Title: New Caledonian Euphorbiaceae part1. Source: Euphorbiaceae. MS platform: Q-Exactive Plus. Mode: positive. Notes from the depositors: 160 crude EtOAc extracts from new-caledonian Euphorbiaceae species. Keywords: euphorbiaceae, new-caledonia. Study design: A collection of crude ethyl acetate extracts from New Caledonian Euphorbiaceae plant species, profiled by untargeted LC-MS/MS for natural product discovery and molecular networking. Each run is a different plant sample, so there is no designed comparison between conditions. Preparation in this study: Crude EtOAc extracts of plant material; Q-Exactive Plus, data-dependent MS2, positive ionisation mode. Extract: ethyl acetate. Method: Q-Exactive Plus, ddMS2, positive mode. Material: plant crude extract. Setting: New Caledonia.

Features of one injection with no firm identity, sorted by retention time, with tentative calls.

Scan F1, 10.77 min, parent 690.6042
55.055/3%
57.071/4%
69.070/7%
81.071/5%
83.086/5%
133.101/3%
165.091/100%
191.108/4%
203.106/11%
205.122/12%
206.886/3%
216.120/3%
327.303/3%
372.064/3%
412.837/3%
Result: Low-mass fragments fit 69.070 C5H9+. No formula scored well. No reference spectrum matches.

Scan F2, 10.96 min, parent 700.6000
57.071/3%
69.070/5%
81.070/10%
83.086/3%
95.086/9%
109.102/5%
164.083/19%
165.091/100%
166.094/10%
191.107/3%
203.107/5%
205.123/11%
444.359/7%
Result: Low-mass fragments fit 109.102 C8H13+, 95.086 C7H11+, 81.070 C6H9+. No formula scored well. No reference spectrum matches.

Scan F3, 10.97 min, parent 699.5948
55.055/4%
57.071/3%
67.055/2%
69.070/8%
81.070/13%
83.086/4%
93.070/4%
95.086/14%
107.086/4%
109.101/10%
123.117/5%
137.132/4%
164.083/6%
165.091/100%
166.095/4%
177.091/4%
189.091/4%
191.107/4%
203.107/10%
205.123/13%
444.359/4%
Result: Low-mass fragments fit 109.101 C8H13+, 95.086 C7H11+, 81.070 C6H9+, 69.070 C5H9+. No formula scored well. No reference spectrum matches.

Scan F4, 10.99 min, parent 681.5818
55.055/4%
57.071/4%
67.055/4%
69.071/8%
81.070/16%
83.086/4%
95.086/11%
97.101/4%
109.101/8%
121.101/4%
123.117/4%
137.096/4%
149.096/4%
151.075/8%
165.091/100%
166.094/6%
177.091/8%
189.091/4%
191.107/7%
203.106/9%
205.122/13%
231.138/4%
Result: Low-mass fragments fit 109.101 C8H13+, 95.086 C7H11+, 81.070 C6H9+, 69.071 C5H9+. No formula scored well. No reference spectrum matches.
